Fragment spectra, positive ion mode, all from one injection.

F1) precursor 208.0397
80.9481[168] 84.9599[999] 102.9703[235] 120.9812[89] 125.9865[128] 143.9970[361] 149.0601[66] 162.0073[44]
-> Probably not a sample metabolite as such: calcium adduct ion, CaC7H10N3O2+. Estimated probability 0.80. It comes off at 43 s.

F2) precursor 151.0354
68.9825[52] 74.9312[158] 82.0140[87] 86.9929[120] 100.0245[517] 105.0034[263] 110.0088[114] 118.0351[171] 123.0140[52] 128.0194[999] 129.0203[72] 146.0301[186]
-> Probably not a sample metabolite as such: magnesium adduct ion, MgC5H7N2O2+. Estimated probability 0.79. It comes off at 45 s.

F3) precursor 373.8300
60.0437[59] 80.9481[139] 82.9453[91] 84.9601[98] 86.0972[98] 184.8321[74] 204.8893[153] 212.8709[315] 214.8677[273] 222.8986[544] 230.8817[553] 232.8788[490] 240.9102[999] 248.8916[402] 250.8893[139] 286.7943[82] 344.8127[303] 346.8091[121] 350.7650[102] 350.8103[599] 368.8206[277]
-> Reads as inorganic or metal-containing ion. Estimated probability 0.80. It comes off at 45 s.

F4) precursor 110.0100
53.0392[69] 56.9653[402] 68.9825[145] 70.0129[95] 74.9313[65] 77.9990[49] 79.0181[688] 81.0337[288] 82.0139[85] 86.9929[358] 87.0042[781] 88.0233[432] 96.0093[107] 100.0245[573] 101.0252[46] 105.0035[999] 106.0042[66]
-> Probably not a sample metabolite as such: magnesium adduct ion, MgC3H4NO2+. Estimated probability 0.94. It comes off at 48 s.

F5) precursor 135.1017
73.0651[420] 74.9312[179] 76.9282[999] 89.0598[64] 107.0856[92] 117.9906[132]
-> Ion formula C6H15O3+; adduct and structure open. Some main peaks are unassigned, so the spectrum may be mixed. It comes off at 48 s.

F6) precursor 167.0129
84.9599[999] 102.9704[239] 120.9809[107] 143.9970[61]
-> Reads as inorganic or metal-containing ion. Estimated probability 0.80. It comes off at 49 s.

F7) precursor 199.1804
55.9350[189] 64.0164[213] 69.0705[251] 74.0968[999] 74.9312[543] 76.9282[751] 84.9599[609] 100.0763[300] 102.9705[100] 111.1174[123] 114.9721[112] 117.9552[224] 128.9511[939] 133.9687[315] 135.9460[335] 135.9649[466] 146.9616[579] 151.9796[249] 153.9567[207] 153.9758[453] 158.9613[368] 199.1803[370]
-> Ion formula probably C11H23N2O+. Some main peaks are unassigned, so the spectrum may be mixed. It comes off at 52 s.

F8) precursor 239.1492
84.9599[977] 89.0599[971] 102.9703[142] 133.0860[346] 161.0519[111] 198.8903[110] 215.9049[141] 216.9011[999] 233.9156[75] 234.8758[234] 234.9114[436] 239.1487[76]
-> Ion formula C10H23O6+; adduct and structure open. A better scan would help confirm this. Some main peaks are unassigned, so the spectrum may be mixed. It comes off at 52 s.

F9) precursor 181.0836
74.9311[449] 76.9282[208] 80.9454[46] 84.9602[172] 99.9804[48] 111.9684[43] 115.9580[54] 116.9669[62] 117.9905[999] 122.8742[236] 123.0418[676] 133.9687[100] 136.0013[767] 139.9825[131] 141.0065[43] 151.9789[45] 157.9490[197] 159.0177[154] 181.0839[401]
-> Ion formula probably C8H14NaO3+. The call may need more than this one scan. Some main peaks are unassigned, so the spectrum may be mixed. It comes off at 52 s.

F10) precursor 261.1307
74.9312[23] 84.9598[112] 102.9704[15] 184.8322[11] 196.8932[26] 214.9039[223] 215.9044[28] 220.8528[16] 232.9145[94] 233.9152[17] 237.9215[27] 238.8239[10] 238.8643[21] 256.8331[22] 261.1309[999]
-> Ion formula probably C10H22NaO6+. This ion alone may not settle the call. It comes off at 53 s.

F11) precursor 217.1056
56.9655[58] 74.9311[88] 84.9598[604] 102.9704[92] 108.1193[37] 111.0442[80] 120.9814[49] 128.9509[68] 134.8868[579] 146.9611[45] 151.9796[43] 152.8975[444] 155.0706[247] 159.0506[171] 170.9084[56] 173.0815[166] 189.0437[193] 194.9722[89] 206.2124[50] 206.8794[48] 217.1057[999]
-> Ion formula probably C9H14N4NaO+. A better scan would help confirm this. It comes off at 53 s.

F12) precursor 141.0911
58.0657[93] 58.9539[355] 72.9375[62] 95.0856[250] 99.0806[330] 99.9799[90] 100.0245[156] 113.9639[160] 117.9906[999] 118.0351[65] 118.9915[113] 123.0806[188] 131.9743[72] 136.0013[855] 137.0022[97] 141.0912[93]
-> Ion C8H13O2+, likely [M+H]+ of C8H12O2; structure open. Some main peaks are unassigned, so the spectrum may be mixed. It comes off at 54 s.

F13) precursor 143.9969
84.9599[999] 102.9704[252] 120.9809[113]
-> Reads as inorganic or metal-containing ion. Estimated probability 0.80. It comes off at 55 s.

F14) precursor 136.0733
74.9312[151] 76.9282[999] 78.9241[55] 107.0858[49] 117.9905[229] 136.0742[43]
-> Ion formula C6H11NNaO+; adduct and structure open. This ion alone may not settle the call. Some main peaks are unassigned, so the spectrum may be mixed. It comes off at 58 s.

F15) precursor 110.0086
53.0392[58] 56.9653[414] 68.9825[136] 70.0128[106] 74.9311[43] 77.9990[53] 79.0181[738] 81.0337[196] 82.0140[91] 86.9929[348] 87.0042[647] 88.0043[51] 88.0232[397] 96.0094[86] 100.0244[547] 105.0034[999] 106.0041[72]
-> Probably not a sample metabolite as such: magnesium adduct ion, MgC3H4NO2+. Estimated probability 0.94. It comes off at 58 s.

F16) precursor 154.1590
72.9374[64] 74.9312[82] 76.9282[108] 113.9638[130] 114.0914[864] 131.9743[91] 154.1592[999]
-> Ion formula probably C10H20N+. Some main peaks are unassigned, so the spectrum may be mixed. It comes off at 58 s.

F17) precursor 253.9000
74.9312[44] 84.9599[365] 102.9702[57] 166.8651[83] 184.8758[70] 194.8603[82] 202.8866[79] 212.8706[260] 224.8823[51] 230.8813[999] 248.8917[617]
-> Reads as inorganic or metal-containing ion. Estimated probability 0.80. It comes off at 60 s.

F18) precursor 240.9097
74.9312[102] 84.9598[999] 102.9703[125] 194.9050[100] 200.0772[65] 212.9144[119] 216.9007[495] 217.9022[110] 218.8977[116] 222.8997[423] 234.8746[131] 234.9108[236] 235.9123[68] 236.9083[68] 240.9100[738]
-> Reads as inorganic or metal-containing ion. Estimated probability 0.80. It comes off at 63 s.

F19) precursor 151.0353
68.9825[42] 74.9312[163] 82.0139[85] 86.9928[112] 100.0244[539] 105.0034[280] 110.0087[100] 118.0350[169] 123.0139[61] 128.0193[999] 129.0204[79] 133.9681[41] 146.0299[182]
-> Probably not a sample metabolite as such: magnesium adduct ion, MgC5H7N2O2+. Estimated probability 0.79. It comes off at 67 s.

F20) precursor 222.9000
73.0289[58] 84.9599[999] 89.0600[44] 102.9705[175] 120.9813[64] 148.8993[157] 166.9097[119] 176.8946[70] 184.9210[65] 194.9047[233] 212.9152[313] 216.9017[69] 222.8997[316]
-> Reads as inorganic or metal-containing ion. Estimated probability 0.80. It comes off at 67 s.

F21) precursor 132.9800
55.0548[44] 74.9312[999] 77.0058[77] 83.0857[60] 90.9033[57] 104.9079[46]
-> Reads as inorganic or metal-containing ion. Estimated probability 0.80. It comes off at 67 s.

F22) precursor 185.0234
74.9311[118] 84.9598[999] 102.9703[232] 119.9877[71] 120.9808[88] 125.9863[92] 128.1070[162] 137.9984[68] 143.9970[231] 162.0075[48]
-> Probably not a sample metabolite as such: calcium adduct ion, CaC5H9N2O3+. Estimated probability 0.93. It comes off at 67 s.

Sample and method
Source given for the study: environmental samples
Mass spectrometer: Q Exactive
Preparation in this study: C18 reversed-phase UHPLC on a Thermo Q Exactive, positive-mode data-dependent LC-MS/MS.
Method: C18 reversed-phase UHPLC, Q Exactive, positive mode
Data set: EMP 500 Metabolomics
